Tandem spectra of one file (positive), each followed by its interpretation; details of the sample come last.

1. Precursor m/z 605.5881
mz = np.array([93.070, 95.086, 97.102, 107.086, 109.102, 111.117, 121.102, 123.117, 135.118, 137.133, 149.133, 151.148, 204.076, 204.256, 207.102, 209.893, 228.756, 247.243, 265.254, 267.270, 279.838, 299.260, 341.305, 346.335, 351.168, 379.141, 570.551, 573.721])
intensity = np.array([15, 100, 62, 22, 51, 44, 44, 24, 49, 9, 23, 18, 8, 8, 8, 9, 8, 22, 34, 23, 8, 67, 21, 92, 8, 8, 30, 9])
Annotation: Likely inorganic or metal-containing ion. A better scan would help confirm this. Elutes at 1369 s.

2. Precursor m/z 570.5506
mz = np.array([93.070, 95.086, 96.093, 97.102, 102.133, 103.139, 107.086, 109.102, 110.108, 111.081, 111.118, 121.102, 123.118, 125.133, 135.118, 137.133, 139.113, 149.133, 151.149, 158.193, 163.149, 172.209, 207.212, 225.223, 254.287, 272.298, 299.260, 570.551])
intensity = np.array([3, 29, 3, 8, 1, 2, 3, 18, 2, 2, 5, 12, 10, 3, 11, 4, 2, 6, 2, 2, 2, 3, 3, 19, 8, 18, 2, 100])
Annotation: Fragments with one fitting formula: 163.149 C12H19+, 151.149 C11H19+, 149.133 C11H17+, 139.113 C9H15O+, 137.133 C10H17+, 135.118 C10H15+, 125.133 C9H17+, 123.118 C9H15+, 121.102 C9H13+, 111.118 C8H15+, 111.081 C7H11O+, 109.102 C8H13+, 107.086 C8H11+, 97.102 C7H13+, 95.086 C7H11+, 93.070 C7H9+. Elutes at 1370 s.

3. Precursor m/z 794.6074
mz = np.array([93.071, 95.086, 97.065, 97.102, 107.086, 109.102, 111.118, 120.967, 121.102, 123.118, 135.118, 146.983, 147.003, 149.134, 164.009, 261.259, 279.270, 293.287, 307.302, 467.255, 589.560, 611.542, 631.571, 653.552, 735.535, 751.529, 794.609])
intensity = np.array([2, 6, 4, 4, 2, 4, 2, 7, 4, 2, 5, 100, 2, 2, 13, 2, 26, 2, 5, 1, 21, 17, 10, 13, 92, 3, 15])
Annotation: Tentatively the lipid PC O-36:2 (C44H86NO7P, [M+Na]+). Elutes at 1371 s.
Assigned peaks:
95.086: C7H11+
109.102: C8H13+
121.102: C9H13+
135.118: C10H15+
146.983: C2H5NaO4P+
164.009: C2H8NNaO4P+
279.270: C19H35O+
307.302: C21H39O+
589.560: C39H73O3+
631.571: C41H75O4+
735.535: C41H77NaO7P+ (loss of C3H9N)
794.609: precursor

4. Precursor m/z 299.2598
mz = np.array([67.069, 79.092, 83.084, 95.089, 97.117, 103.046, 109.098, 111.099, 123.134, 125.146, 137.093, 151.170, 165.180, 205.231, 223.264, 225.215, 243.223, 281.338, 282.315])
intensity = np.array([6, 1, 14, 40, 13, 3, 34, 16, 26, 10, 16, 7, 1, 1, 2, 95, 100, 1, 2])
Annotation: Best ion formula, uncertain: C18H35O3+. A better scan would help confirm this. Much of the strong signal is not assigned to this ion. Elutes at 1372 s.

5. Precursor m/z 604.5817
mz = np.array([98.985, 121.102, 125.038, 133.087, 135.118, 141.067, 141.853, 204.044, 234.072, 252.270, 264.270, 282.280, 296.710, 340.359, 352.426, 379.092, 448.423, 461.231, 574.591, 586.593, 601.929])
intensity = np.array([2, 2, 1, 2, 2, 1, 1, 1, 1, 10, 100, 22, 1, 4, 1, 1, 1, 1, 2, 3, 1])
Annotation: Tentative formulas, best first: C41H75NNa+ 0.34. Elutes at 1376 s.

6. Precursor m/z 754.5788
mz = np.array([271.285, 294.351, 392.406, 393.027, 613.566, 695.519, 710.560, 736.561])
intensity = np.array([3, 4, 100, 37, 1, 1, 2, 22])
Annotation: The ion is C43H81NO7P+. A better scan would help confirm this. Much of the strong signal is not assigned to this ion. Elutes at 1376 s.

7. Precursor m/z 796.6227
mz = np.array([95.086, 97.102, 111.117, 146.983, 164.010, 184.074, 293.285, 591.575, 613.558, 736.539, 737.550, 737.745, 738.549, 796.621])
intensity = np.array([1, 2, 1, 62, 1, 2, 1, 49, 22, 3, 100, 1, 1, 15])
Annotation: Best ion formula, uncertain: C44H88NNaO7P+. Elutes at 1380 s.
Assigned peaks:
146.983: C2H5NaO4P+
591.575: C39H75O3+
737.550: C41H79NaO7P+ (loss of C3H9N)
796.621: precursor

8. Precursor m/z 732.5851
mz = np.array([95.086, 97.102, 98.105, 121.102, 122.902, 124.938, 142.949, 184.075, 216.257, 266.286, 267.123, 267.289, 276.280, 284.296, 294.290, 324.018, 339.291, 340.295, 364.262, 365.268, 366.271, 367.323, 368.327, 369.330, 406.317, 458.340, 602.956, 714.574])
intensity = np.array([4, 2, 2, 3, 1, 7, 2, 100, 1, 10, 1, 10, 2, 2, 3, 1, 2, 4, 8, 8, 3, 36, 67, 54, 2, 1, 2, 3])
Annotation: Best ion formula, uncertain: C41H81NO7P+. The selected precursor is its M+2 isotope peak. Elutes at 1386 s.

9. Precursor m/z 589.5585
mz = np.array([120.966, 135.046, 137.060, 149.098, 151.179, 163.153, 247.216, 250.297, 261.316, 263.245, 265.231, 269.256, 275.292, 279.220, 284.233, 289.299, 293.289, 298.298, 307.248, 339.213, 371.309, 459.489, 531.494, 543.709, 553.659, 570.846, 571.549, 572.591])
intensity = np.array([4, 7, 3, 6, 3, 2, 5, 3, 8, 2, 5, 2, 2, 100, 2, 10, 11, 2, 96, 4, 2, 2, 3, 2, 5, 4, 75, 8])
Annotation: Best ion formula, uncertain: C39H73O3+. A better scan would help confirm this. Much of the strong signal is not assigned to this ion. Elutes at 1389 s.

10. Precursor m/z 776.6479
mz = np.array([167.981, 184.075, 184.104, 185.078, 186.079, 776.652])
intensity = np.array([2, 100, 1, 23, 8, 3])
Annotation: Likely the lipid PC O-36:1 (C44H88NO7P, [M+H]+). The selected precursor is its M+2 isotope peak. Elutes at 1390 s.

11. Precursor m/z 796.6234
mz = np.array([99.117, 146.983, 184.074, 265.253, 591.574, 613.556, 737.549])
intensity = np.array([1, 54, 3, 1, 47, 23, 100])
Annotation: Best ion formula, uncertain: C44H88NNaO7P+. Elutes at 1391 s.
Assigned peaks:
146.983: C2H5NaO4P+
591.574: C39H75O3+
613.556: C39H74NaO3+
737.549: C41H79NaO7P+ (loss of C3H9N)

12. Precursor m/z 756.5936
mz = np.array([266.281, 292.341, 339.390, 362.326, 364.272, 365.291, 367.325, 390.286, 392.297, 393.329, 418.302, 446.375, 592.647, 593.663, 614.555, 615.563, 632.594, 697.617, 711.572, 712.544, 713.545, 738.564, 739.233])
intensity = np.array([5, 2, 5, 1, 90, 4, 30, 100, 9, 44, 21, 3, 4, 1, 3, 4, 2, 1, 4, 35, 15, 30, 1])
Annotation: Best ion formula, uncertain: C43H83NO7P+. Elutes at 1396 s.

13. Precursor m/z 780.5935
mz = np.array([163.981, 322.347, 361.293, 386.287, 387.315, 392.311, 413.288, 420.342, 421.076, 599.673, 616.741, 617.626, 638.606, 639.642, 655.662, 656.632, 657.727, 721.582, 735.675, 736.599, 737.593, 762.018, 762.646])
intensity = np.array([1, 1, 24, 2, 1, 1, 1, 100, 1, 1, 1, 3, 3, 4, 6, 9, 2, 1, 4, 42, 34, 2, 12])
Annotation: Best ion formula, uncertain: C45H83NO7P+. A better scan would help confirm this. Elutes at 1398 s.

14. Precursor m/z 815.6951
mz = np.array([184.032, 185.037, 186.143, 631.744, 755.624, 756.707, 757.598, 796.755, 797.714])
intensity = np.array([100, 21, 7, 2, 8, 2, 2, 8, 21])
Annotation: Tentatively the lipid SM 42:2;O2 (C47H93N2O6P, [M+H]+). The selected precursor is its M+2 isotope peak. Elutes at 1403 s.

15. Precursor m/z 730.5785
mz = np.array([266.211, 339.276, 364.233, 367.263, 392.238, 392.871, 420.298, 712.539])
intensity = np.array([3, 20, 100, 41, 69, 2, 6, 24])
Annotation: Best ion formula, uncertain: C41H81NO7P+. A better scan would help confirm this. Elutes at 1403 s.
Assigned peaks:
367.263: C18H40O5P+

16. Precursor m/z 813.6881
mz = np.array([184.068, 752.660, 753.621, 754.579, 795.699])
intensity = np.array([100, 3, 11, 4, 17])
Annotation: Best ion formula, uncertain: C47H94N2O6P+. Elutes at 1410 s.

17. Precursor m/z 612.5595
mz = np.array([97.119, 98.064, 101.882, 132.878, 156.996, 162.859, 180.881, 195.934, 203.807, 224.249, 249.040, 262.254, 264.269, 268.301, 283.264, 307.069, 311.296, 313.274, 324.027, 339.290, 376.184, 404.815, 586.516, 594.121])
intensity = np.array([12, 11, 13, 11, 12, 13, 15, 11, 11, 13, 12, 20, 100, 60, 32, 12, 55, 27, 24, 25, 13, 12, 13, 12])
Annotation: The ion is C37H74NO5+. Elutes at 1414 s.

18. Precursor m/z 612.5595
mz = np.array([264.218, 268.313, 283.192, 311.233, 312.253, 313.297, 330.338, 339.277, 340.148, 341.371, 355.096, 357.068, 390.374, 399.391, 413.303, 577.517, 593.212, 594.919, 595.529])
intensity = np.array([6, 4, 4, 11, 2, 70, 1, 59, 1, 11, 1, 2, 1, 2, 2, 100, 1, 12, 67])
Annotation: Best ion formula, uncertain: C37H74NO5+. Elutes at 1414 s.

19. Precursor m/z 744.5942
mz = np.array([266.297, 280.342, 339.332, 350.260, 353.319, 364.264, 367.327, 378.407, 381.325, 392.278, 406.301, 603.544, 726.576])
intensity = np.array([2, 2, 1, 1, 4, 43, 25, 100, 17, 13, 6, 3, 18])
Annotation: Best ion formula, uncertain: C42H83NO7P+. Elutes at 1416 s.

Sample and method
Source: Homo sapiens
Instrument: LTQ Orbitrap Velos
Preparation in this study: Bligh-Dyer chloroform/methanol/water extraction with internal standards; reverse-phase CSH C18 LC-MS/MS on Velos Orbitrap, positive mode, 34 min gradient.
This injection: material: cells; time: 48 h; strain: HEK293T
Title: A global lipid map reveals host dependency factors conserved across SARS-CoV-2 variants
